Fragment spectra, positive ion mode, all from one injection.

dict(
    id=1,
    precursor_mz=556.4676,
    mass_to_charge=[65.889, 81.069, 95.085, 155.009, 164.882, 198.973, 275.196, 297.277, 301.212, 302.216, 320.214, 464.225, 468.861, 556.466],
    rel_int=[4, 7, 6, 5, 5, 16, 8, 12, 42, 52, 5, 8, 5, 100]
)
By mass alone: 95.085 C7H11+, 81.069 C6H9+. Observed at 13.0 min.

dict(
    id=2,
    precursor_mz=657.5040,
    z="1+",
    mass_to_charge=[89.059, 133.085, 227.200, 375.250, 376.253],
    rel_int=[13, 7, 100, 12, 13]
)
Ion formula probably C39H70NaO6+. Observed at 13.0 min.
Annotated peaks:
227.200 C14H27O2+
375.250 C23H35O4+

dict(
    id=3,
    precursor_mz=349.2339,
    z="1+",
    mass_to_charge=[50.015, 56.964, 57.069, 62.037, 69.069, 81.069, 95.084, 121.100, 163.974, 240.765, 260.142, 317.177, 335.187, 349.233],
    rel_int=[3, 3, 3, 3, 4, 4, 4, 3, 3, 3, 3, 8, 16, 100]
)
The ion is C19H34NaO4+. Another ion of the same compound would help confirm this. Observed at 13.0 min.

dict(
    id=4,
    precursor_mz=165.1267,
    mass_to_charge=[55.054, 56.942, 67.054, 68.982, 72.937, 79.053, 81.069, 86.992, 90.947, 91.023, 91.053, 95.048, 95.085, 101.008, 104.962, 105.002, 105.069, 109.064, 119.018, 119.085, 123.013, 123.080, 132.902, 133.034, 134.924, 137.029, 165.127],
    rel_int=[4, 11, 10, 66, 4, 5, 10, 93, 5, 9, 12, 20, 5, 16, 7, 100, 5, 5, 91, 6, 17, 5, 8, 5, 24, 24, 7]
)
Ion formula probably C11H17O+. Possibly formed in the source. Some main peaks are unassigned, so the spectrum may be mixed. Observed at 12.8 min.

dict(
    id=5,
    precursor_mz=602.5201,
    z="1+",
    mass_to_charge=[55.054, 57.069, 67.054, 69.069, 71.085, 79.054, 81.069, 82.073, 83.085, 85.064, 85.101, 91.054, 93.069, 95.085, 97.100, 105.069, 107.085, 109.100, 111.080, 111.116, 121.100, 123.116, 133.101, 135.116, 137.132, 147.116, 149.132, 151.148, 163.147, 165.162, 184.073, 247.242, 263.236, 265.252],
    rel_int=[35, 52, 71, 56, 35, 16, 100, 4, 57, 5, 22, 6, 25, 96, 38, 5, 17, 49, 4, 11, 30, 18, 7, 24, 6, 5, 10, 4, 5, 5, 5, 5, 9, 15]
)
By mass alone: 163.147 C12H19+, 149.132 C11H17+, 137.132 C10H17+, 135.116 C10H15+, 123.116 C9H15+, 121.100 C9H13+, 111.116 C8H15+, 109.100 C8H13+, 107.085 C8H11+, 97.100 C7H13+, 95.085 C7H11+, 93.069 C7H9+, 91.054 C7H7+, 85.101 C6H13+, 85.064 C5H9O+, 83.085 C6H11+, 81.069 C6H9+, 79.054 C6H7+, 71.085 C5H11+, 69.069 C5H9+, 67.054 C5H7+, 57.069 C4H9+, 55.054 C4H7+. Observed at 12.9 min.

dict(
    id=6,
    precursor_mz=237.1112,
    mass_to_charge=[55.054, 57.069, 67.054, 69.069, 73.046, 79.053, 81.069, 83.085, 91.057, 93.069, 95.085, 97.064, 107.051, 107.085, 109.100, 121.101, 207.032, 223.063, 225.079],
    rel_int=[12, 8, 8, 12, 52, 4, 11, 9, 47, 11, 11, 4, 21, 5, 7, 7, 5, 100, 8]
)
By mass alone: 121.101 C9H13+, 109.100 C8H13+, 107.085 C8H11+, 95.085 C7H11+, 93.069 C7H9+, 83.085 C6H11+, 81.069 C6H9+, 69.069 C5H9+, 67.054 C5H7+, 57.069 C4H9+, 55.054 C4H7+. Observed at 12.8 min.

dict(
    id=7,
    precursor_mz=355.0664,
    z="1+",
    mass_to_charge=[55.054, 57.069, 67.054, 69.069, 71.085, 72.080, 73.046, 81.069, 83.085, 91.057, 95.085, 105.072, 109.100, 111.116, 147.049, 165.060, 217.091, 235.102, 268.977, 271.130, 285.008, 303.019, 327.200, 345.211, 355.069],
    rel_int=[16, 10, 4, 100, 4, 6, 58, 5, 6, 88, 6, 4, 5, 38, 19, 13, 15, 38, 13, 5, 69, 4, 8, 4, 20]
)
Reads as metal adduct ion. Estimated probability 0.97. Observed at 13.1 min.

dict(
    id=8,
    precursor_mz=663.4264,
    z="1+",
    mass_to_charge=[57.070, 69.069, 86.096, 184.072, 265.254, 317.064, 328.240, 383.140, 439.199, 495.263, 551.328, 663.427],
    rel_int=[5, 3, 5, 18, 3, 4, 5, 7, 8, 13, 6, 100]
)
By mass alone: 86.096 C5H12N+, 69.069 C5H9+, 57.070 C4H9+. Observed at 13.1 min.

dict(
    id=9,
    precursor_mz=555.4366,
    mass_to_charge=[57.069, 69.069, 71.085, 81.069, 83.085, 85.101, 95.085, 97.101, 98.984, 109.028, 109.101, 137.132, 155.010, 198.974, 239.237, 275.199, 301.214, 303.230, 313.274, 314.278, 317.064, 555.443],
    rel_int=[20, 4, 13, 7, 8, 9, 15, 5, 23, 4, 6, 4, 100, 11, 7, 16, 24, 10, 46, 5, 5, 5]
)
By mass alone: 109.101 C8H13+, 95.085 C7H11+, 85.101 C6H13+, 83.085 C6H11+, 81.069 C6H9+, 71.085 C5H11+, 57.069 C4H9+. Observed at 12.7 min.

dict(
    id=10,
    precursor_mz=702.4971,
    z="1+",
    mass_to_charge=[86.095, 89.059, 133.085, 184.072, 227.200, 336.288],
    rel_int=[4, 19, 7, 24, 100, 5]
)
[M+NH4]+ of C34H68O13; a weak lead is CCCCCCCCCCCC(=O)OCCOCCOCCOCCOCCOCCOCCOCCOCCOCCOCCO or something close to it. Likely class: Fatty Acyls. Estimated probability 0.67. Observed at 13.1 min.
Possible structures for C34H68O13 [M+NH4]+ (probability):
CCCCCCCCCCCC(=O)OCCOCCOCCOCCOCCOCCOCCOCCOCCOCCOCCO: 0.67
something else: 0.33
Annotated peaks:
89.059 C4H9O2+
133.085 C6H13O3+
184.072 C9H12O4+•
227.200 C14H27O2+
336.288 C21H38NO2+

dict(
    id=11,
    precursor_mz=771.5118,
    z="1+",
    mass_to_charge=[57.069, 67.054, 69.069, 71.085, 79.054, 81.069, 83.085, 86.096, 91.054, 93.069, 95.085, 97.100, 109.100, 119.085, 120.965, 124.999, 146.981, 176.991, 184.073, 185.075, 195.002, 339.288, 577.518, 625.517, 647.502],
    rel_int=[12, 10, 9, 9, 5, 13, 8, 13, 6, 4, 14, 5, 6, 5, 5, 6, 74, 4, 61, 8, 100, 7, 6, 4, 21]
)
By mass alone: 109.100 C8H13+, 97.100 C7H13+, 95.085 C7H11+, 91.054 C7H7+, 86.096 C5H12N+, 83.085 C6H11+, 81.069 C6H9+, 71.085 C5H11+, 69.069 C5H9+, 67.054 C5H7+, 57.069 C4H9+. Observed at 13.0 min.

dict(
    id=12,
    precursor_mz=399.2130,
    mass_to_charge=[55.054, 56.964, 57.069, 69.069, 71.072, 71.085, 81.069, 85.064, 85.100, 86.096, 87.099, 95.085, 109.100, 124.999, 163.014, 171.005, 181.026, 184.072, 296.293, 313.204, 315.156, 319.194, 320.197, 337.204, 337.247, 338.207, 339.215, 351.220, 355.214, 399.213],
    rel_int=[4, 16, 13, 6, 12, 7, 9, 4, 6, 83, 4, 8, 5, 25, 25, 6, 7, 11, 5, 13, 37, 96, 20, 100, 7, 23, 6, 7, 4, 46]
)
By mass alone: 95.085 C7H11+, 86.096 C5H12N+, 85.100 C6H13+, 81.069 C6H9+, 71.085 C5H11+, 69.069 C5H9+, 57.069 C4H9+. Observed at 13.0 min.

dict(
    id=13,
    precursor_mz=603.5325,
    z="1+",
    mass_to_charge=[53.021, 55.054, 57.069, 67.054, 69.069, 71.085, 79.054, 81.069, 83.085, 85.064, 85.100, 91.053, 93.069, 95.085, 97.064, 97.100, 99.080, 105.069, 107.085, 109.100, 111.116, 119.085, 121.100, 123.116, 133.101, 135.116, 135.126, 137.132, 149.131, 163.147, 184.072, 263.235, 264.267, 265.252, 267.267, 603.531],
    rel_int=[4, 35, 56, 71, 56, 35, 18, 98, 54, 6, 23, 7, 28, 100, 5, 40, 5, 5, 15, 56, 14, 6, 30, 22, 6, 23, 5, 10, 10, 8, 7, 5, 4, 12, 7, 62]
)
Likely formula C39H72O5 ([M+H-H2O]+, ion C39H71O4+). Estimated probability 0.80. Observed at 12.7 min.
Annotated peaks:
55.054 C4H7+
57.069 C4H9+
67.054 C5H7+
69.069 C5H9+
71.085 C5H11+
79.054 C6H7+
81.069 C6H9+
83.085 C6H11+
85.064 C5H9O+
85.100 C6H13+
91.053 C7H7+
93.069 C7H9+
95.085 C7H11+
97.064 C6H9O+
97.100 C7H13+
99.080 C6H11O+
105.069 C8H9+
107.085 C8H11+
109.100 C8H13+
111.116 C8H15+
119.085 C9H11+
121.100 C9H13+
123.116 C9H15+
133.101 C10H13+
135.116 C10H15+
137.132 C10H17+
149.131 C11H17+
163.147 C12H19+
263.235 C18H31O+
267.267 C18H35O+
603.531 C39H71O4+ precursor

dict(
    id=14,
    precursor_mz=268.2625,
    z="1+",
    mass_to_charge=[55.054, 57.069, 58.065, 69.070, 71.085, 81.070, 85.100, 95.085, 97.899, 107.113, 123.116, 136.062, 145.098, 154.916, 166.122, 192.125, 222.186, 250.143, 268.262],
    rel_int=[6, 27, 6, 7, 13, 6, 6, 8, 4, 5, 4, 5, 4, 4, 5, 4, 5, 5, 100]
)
Likely formula C17H33NO ([M+H]+, ion C17H34NO+). Estimated probability 0.86. Observed at 12.7 min.
Annotated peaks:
55.054 C4H7+
57.069 C4H9+
58.065 C3H8N+
69.070 C5H9+
71.085 C5H11+
81.070 C6H9+
85.100 C6H13+
95.085 C7H11+
123.116 C9H15+
268.262 C17H34NO+ precursor

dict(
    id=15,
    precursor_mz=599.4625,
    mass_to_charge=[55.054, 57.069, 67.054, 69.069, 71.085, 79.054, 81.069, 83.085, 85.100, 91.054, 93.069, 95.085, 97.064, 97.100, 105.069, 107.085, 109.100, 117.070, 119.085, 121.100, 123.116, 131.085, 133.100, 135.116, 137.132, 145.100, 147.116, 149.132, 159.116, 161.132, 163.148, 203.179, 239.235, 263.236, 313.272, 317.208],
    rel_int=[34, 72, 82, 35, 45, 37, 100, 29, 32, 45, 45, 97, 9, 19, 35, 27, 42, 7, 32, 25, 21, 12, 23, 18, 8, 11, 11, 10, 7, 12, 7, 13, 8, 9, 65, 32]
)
Ion formula probably C36H64NaO5+. Observed at 12.7 min.
Annotated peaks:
55.054 C4H7+
57.069 C4H9+
67.054 C5H7+
69.069 C5H9+
71.085 C5H11+
79.054 C6H7+
81.069 C6H9+
83.085 C6H11+
85.100 C6H13+
91.054 C7H7+
93.069 C7H9+
95.085 C7H11+
97.064 C6H9O+
97.100 C7H13+
105.069 C8H9+
107.085 C8H11+
109.100 C8H13+
117.070 C9H9+
119.085 C9H11+
121.100 C9H13+
123.116 C9H15+
131.085 C10H11+
133.100 C10H13+
135.116 C10H15+
137.132 C10H17+
145.100 C11H13+
147.116 C11H15+
149.132 C11H17+
159.116 C12H15+
161.132 C12H17+
163.148 C12H19+
203.179 C15H23+
239.235 C16H31O+
263.236 C18H31O+
313.272 C19H37O3+
317.208 C20H29O3+

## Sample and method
Mass spectrometer: Orbitrap Fusion Lumos
Sample: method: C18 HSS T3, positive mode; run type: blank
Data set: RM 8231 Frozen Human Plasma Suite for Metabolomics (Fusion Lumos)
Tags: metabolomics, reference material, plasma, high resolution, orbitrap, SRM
